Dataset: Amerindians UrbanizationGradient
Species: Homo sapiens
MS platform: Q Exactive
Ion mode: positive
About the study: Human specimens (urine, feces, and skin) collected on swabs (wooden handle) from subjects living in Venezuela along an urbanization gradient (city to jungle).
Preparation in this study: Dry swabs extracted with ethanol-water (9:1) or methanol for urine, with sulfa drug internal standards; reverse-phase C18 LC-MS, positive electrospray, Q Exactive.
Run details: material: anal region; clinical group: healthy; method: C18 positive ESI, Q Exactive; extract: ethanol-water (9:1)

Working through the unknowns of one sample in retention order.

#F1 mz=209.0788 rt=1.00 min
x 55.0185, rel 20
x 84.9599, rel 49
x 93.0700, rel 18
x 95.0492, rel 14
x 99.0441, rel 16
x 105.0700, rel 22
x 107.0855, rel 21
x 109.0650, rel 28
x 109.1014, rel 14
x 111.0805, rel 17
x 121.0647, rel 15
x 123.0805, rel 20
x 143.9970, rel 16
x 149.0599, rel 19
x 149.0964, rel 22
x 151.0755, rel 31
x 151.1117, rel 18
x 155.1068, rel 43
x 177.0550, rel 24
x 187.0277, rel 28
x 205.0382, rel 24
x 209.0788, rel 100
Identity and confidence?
The ion is C9H14NaO4+. This ion alone may not settle the call.

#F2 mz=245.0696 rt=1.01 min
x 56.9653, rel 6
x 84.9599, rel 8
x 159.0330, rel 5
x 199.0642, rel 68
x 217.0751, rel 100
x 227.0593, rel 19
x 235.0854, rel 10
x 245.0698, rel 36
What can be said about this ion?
Reads as metal adduct ion.

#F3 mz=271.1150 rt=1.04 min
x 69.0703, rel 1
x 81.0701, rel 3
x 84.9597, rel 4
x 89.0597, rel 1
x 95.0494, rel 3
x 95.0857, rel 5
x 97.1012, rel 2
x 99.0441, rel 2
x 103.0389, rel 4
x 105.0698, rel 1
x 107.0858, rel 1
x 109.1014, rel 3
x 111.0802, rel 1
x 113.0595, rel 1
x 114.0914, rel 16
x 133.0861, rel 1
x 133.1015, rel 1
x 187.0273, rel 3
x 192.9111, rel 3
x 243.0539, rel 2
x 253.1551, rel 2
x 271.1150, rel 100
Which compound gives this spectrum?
Ion formula probably C11H20NaO6+. This scan alone may not settle the call.
